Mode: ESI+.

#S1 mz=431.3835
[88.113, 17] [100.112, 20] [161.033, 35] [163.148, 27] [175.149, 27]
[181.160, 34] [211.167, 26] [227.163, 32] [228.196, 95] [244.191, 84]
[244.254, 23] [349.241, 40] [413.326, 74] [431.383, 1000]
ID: Fragments with one fitting formula: 163.148 C12H19+, 100.112 C6H14N+. tR 3.3 min.

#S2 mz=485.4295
[83.087, 32] [100.112, 488] [C6H14N+] [268.300, 18] [323.224, 44] [324.230, 104]
[326.287, 39] [365.219, 20] [383.243, 22] [384.248, 36] [386.220, 17]
[425.047, 17] [444.256, 43] [468.344, 20] [485.429, 1000] [precursor]
ID: Ion formula probably C28H57N2O4+. This scan alone may not settle the call. tR 3.3 min.

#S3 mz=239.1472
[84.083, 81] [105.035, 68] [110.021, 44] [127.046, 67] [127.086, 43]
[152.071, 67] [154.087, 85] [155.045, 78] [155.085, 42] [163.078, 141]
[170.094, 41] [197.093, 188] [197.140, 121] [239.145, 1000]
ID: No annotation. tR 3.3 min.

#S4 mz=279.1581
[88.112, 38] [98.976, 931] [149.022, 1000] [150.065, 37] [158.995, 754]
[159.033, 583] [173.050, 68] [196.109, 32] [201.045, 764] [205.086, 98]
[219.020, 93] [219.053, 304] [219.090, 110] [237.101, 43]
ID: Ion formula probably C16H23O4+. May be an in-source fragment. Some main peaks are unassigned, so the spectrum may be mixed. tR 3.3 min.

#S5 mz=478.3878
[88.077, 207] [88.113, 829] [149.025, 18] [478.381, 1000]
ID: Ranked ion formulas (unconfirmed): C29H52NO4+, score 0.62. Under C29H52NO4+: peaks explained: 88.113 C5H14N+, 88.077 C4H10NO+. tR 3.3 min.

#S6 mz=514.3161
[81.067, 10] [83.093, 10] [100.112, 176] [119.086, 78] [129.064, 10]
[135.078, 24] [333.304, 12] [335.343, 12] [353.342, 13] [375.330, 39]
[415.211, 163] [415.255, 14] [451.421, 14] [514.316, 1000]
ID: Fragments with one fitting formula: 119.086 C9H11+, 100.112 C6H14N+. tR 3.4 min.

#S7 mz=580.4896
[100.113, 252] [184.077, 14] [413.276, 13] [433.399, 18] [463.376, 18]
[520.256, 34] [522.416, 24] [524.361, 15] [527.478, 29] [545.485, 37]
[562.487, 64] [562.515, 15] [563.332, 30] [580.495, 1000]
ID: Ion formula probably C35H66NO5+. This scan alone may not settle the call. tR 3.4 min.

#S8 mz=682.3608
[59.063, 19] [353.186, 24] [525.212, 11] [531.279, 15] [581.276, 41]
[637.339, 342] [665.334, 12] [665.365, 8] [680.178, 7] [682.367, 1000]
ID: Precursor loses CH3NO to 637.339. Ranked ion formulas (unconfirmed): C29H57NNaO15+, score 0.15. tR 3.4 min.

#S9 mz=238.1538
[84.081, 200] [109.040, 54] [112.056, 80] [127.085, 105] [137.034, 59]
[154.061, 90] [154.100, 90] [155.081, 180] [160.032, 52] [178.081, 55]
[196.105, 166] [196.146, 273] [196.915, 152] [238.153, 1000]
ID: Ion formula probably C12H20N3O2+. This scan alone may not settle the call. tR 3.4 min.

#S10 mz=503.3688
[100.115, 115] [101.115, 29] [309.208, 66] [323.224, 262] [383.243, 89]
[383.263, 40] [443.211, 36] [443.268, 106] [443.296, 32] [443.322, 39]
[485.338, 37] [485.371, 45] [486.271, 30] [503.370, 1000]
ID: Composition C29H52NaO5+; not identified further. Another ion of the same compound would help confirm this. tR 3.4 min.

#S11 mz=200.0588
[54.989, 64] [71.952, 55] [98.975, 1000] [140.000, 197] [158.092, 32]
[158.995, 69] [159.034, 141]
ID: Probably not a sample metabolite as such: calcium adduct ion, CaC7H14NO3+. tR 3.4 min.

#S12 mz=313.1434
[88.112, 26] [91.055, 798] [C7H7+] [100.113, 59] [121.026, 23] [127.086, 31]
[149.023, 1000] [C8H5O3+] [205.083, 321] [209.029, 30] [230.103, 21] [239.069, 59] [C15H11O3+]
[270.134, 34] [271.125, 23] [296.206, 36] [313.143, 470] [precursor]
ID: [M+H]+ of C19H20O4; probably Benzyl butyl phthalate, CCCCOC(=O)c1ccccc1C(=O)OCc1ccccc1 or a near isomer. This scan alone may not settle the call. tR 3.4 min.
Structure candidates for C19H20O4 [M+H]+, most likely first: Benzyl butyl phthalate, CCCCOC(=O)c1ccccc1C(=O)OCc1ccccc1 80% | not listed 20%

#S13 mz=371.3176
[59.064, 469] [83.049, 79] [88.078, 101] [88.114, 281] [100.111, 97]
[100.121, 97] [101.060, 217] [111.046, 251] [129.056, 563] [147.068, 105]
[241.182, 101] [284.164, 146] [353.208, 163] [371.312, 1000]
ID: Ion formula probably C22H43O4+. This scan alone may not settle the call. tR 3.4 min.

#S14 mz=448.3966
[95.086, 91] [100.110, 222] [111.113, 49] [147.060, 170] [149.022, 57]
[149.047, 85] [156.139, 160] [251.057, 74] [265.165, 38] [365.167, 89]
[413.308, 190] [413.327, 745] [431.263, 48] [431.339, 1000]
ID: Fragments with one fitting formula: 156.139 C9H18NO+, 95.086 C7H11+. tR 3.4 min.

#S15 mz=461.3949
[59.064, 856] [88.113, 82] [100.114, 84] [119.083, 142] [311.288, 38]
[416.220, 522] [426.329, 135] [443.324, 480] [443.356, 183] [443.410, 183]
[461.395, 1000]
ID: Ion formula probably C25H53N2O5+. Another ion of the same compound would help confirm this. tR 3.4 min.

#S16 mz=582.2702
[215.141, 39] [223.052, 71] [279.115, 85] [377.098, 21] [453.121, 78] [C21H27O7P2+]
[453.140, 24] [509.188, 284] [C25H35O7P2+] [565.248, 1000] [C29H43O7P2+] [582.270, 216] [precursor]
ID: Ion formula probably C29H46NO7P2+. tR 3.4 min.

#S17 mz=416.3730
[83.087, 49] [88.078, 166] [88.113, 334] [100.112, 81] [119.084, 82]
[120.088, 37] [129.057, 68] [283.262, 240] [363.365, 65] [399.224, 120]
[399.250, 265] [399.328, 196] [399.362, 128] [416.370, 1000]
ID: Ion formula probably C24H50NO4+. This scan alone may not settle the call. tR 3.5 min.

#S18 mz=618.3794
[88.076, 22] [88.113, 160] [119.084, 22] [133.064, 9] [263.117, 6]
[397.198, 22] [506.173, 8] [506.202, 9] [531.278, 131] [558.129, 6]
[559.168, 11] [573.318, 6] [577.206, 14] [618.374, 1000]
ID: Fragments with one fitting formula: 88.113 C5H14N+, 88.076 C4H10NO+. tR 3.5 min.

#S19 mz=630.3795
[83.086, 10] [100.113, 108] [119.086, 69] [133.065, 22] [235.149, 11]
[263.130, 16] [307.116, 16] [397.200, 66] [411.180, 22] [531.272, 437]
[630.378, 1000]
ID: Fragments with one fitting formula: 119.086 C9H11+, 100.113 C6H14N+. Ranked ion formulas (unconfirmed): C39H52NO6+, score 0.12. tR 3.5 min.

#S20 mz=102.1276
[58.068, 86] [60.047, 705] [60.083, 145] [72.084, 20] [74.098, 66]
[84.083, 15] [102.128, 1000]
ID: Ion formula probably C6H16N+. tR 3.5 min.

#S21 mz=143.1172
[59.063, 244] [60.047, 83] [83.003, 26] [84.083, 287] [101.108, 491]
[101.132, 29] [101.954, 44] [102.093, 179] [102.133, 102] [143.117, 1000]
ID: Ion formula probably C7H15N2O+. This spectrum alone may not be enough to confirm it. tR 3.5 min.

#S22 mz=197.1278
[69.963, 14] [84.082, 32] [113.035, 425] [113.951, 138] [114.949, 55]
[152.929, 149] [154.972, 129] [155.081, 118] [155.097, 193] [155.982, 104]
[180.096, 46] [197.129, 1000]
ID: Ion formula probably C10H17N2O2+. This scan alone may not settle the call. tR 3.5 min.

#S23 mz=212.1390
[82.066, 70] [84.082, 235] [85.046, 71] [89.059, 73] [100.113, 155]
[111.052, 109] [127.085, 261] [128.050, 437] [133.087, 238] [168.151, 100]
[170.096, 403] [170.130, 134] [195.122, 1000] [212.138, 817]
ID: Fragments with one fitting formula: 89.059 C4H9O2+, 84.082 C5H10N+, 82.066 C5H8N+. Often a marker: 84.082 (lysine or pipecolate immonium); isomers are possible. tR 3.5 min.

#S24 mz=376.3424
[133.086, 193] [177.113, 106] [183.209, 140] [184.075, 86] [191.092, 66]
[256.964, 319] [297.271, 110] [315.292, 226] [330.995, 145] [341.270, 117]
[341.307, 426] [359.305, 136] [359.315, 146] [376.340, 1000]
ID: Ion formula probably C21H46NO4+. This scan alone may not settle the call. tR 3.5 min.

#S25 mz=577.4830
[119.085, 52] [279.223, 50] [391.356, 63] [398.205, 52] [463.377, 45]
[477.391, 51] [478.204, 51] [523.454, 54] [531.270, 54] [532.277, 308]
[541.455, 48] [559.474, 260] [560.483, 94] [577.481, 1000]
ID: Ion formula probably C36H65O5+. This scan alone may not settle the call. tR 3.5 min.

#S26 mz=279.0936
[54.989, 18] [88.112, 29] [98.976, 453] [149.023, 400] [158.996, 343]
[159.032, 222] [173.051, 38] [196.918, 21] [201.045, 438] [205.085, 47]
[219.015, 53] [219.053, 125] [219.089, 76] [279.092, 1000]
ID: Composition C18H16OP+; not identified further. Some main peaks are unassigned, so the spectrum may be mixed. tR 3.6 min.

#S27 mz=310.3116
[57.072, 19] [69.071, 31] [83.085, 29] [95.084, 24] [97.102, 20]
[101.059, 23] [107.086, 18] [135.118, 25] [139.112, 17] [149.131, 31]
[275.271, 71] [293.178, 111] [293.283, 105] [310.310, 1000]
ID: Composition C20H40NO+; not identified further. tR 3.6 min.

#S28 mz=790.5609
[184.072, 134] [C5H15NO4P+] [650.439, 8] [C33H65NO9P+] [690.471, 16] [C36H69NO9P+] [772.546, 120] [C42H79NO9P+] [790.557, 1000] [precursor]
ID: Ion formula probably C42H81NO10P+. Class: Glycerophospholipids. tR 3.6 min.

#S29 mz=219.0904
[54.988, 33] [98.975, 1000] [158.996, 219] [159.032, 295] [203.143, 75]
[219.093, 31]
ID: Likely metal adduct ion. tR 3.6 min.

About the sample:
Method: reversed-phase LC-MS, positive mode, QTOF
Run type: pooled QC
Study: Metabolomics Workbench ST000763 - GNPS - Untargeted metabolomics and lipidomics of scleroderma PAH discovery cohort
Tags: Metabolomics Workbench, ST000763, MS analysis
